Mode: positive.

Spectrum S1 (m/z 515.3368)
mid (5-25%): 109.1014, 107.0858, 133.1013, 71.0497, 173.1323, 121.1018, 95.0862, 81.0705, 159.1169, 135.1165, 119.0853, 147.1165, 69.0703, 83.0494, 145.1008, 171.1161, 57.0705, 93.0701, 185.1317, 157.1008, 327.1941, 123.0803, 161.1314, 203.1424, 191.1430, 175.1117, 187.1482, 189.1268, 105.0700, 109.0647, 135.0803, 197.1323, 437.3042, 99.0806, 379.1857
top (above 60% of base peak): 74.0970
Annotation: Likely formula C31H46O6 ([M+H]+, ion C31H47O6+). Retention 446 s.
Candidates for C31H46O6 [M+H]+, with the chance of each: Simplifusidic acid I, CC(=O)OC1CC2(C)C(CC(=O)C3C4(C)CCC(O)C(C)C4CCC32C)C1=C(CCC=C(C)C)C(=O)O (8%); Globostellatic acid D, G, COC(C=CC(C)=CC=CC(C)=C1C(=O)CC2C1(C)CCC1C2(C)CCC(O)C1(C)C(=O)O)C(C)(C)O (5%); 3-keto Fusidic acid, CC(=O)OC1CC2(C)C(CC(O)C3C4(C)CCC(=O)C(C)C4CCC32C)C1=C(CCC=C(C)C)C(=O)O (5%); other (82%)
Fragment ions: 203.1424 C14H19O+; 197.1323 C15H17+; 191.1430 C13H19O+; 189.1268 C13H17O+; 187.1482 C14H19+; 175.1117 C12H15O+; 157.1008 C12H13+; 135.0803 C9H11O+; 123.0803 C8H11O+; 119.0853 C9H11+; 109.1014 C8H13+; 109.0647 C7H9O+; 107.0858 C8H11+; 105.0700 C8H9+; 99.0806 C6H11O+; 95.0862 C7H11+; 93.0701 C7H9+; 83.0494 C5H7O+; 81.0705 C6H9+; 71.0497 C4H7O+; 69.0703 C5H9+; 57.0705 C4H9+

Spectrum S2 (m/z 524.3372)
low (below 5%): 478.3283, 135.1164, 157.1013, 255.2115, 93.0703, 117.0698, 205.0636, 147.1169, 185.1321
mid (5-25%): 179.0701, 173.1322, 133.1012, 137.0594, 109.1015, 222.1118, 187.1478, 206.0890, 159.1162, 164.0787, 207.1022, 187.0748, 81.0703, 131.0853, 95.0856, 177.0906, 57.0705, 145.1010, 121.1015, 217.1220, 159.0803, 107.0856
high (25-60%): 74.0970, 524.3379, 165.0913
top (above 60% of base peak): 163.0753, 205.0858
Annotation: Low-mass fragments fit 165.0913 C10H13O2+, 159.0803 C11H11O+, 109.1015 C8H13+, 107.0856 C8H11+, 95.0856 C7H11+, 81.0703 C6H9+, 74.0970 C4H12N+. No confident formula. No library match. Retention 450 s.

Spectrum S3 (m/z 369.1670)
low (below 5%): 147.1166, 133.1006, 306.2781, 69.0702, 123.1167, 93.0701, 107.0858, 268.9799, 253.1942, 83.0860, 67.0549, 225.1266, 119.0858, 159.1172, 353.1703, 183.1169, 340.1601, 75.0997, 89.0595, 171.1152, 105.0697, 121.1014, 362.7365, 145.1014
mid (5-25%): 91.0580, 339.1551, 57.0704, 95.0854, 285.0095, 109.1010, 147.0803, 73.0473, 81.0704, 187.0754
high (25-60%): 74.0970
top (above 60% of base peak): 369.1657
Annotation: The ion is C20H26NaO5+. This ion alone may not settle the call. Retention 448 s.

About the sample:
Source given for the study: environmental samples
Mass spectrometer: Q Exactive HF
Preparation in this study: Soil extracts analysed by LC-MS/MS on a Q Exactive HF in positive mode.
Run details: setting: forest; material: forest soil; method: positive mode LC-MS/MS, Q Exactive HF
Data set: Tuebingen Forest Soil Meta-Metabolome
Accession: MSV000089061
